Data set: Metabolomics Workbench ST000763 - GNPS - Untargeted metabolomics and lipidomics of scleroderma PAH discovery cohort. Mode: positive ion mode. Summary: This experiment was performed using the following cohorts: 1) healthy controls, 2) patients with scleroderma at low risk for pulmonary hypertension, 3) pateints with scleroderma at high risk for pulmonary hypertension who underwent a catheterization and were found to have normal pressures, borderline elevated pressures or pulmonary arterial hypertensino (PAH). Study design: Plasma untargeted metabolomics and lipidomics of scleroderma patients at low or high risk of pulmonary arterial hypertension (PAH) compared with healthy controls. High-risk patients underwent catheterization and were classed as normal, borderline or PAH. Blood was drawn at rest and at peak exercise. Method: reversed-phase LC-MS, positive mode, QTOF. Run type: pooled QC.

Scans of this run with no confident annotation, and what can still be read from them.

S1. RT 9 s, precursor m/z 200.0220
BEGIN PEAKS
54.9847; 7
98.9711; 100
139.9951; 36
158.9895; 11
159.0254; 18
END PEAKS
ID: Reads as calcium adduct ion (CaC6H10NO4+). A better scan would help confirm this. Estimated probability 0.75.

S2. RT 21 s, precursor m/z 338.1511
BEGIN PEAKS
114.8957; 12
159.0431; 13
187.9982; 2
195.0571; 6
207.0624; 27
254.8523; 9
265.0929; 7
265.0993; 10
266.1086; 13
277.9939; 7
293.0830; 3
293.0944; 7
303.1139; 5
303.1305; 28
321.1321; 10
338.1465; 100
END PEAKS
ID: Losses from the precursor: H2O + NH3 to 303.1139, C2H7N to 293.0944.

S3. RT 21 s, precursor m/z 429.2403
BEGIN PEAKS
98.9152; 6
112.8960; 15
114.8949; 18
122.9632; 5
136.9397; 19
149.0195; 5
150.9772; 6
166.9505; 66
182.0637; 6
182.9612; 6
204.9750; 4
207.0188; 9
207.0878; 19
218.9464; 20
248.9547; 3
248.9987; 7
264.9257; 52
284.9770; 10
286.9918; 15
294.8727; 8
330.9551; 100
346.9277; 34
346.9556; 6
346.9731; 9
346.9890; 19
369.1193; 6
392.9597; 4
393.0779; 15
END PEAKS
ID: Ion formula probably C25H29N6O+. A better scan would help confirm this. Much of the strong signal is not assigned to this ion.

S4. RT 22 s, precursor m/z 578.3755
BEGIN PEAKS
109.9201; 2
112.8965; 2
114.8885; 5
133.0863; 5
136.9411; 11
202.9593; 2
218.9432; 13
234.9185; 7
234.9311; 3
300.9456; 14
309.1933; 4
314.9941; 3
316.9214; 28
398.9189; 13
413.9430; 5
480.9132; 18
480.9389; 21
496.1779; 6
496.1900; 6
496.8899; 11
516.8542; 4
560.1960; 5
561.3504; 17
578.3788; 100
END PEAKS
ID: Losses from the precursor: NH3 to 561.3504. Small ions: 133.0863 C6H13O3+. Often a marker: 133.0863 (polyethylene glycol unit); isomers are possible.

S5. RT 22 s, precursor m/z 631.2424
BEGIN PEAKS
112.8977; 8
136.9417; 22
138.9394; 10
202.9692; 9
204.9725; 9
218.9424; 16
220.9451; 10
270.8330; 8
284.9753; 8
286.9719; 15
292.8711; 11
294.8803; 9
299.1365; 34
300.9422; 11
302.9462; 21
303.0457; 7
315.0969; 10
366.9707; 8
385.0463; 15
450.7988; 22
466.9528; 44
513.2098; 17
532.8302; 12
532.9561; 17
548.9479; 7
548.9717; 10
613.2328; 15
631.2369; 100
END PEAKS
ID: Ion formula probably C33H35N4O9+. A better scan would help confirm this.

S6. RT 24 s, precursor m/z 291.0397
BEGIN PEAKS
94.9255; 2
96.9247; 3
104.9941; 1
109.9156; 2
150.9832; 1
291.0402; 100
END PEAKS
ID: Likely inorganic or metal-containing ion. Estimated probability 0.65.

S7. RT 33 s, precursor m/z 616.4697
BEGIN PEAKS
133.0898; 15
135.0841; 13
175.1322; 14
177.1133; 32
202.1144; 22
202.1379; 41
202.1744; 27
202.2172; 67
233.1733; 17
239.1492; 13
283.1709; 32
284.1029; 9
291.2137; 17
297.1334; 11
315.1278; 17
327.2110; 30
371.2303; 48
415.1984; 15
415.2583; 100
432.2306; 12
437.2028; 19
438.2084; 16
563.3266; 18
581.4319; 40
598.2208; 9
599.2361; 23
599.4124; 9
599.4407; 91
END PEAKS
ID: Losses from the precursor: NH3 to 599.4407, H2O + NH3 to 581.4319.

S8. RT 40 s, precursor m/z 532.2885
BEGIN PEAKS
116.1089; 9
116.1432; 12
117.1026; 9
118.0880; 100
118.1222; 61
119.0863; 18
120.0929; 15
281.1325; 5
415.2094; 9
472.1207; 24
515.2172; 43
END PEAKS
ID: Small ions: 119.0863 C9H11+, 118.1222 C6H16NO+, 117.1026 C5H13N2O+, 116.1432 C7H18N+.

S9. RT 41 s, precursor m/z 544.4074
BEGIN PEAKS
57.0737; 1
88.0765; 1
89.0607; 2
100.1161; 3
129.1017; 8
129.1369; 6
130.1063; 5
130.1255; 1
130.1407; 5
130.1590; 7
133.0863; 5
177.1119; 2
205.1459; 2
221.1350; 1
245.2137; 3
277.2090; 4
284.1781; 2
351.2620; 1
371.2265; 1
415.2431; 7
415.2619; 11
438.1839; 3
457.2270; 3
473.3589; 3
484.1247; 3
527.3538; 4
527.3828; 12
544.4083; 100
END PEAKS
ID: Ion formula probably C26H58NO10+. The call may need more than this one scan.

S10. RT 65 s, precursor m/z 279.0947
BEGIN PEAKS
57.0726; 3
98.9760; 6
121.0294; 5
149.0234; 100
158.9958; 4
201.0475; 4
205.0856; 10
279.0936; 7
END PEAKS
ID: Ion formula probably C18H16OP+. A better scan would help confirm this. Much of the strong signal is not assigned to this ion.

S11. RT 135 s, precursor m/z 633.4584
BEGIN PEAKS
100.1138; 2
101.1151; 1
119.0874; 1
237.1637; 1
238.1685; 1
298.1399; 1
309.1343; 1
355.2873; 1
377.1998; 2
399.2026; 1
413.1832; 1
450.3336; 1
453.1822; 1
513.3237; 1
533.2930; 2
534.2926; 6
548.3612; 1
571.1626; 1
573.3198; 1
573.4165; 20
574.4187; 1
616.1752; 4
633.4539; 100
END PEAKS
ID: Ion formula probably C32H66NaO10+. Another ion of the same compound would help confirm this.

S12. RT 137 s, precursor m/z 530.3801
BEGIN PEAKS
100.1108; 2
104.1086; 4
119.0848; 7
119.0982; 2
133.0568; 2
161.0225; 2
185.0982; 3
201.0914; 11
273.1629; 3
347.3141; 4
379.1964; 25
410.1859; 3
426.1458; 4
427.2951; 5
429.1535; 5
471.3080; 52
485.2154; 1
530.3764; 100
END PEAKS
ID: Losses from the precursor: C3H9N to 471.3080. Small ions: 119.0848 C9H11+.

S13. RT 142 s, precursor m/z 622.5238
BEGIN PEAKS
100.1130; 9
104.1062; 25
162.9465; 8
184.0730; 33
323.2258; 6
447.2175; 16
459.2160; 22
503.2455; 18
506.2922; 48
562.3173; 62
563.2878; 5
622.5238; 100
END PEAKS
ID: Small ions: 104.1062 C5H14NO+, 100.1130 C6H14N+. Often a marker: 104.1062 (choline); isomers are possible.

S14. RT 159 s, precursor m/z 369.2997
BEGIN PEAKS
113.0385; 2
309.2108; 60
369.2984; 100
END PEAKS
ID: Ion formula probably C22H41O4+.

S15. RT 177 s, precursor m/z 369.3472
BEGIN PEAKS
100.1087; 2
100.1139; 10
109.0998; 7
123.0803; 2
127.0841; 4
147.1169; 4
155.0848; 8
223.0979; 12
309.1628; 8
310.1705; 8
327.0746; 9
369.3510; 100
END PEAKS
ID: Small ions: 155.0848 C12H11+, 147.1169 C11H15+.

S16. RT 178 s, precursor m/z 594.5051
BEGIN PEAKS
100.1132; 4
184.0705; 6
263.2062; 3
279.2333; 13 = C18H31O2+
315.2365; 2
355.3430; 3
391.3483; 2
405.3748; 7 = C27H49O2+ (C9H19NO3 lost)
435.3543; 3
459.3715; 3
461.3459; 3
463.3854; 4
477.3997; 11
505.4506; 2
523.4604; 11
541.4572; 26
559.4709; 100 = C36H63O4+ (H2O + NH3 lost)
576.4634; 6
577.4827; 56 = C36H65O5+ (NH3 lost)
594.5013; 35
END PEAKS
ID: Likely formula C36H64O5 ([M+NH4]+, ion C36H68NO5+). Estimated probability 0.84.

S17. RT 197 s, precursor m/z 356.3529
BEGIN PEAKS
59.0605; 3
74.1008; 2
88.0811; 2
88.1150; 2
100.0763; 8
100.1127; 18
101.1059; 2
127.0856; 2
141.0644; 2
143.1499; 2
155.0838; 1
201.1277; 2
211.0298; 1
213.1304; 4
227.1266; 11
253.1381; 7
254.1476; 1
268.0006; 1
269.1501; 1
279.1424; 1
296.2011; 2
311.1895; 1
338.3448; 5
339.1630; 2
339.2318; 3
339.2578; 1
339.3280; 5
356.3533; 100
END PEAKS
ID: Ion formula C22H46NO2+; adduct and structure open.

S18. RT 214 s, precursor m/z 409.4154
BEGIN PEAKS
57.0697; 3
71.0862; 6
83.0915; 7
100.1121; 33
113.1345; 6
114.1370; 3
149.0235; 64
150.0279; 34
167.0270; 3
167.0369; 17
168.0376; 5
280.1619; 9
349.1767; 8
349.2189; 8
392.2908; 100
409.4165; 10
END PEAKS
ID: Small ions: 100.1121 C6H14N+, 71.0862 C5H11+.

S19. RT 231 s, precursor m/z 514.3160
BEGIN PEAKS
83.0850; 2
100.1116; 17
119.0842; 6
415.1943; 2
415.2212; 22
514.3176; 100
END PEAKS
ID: Small ions: 100.1116 C6H14N+, 83.0850 C6H11+.
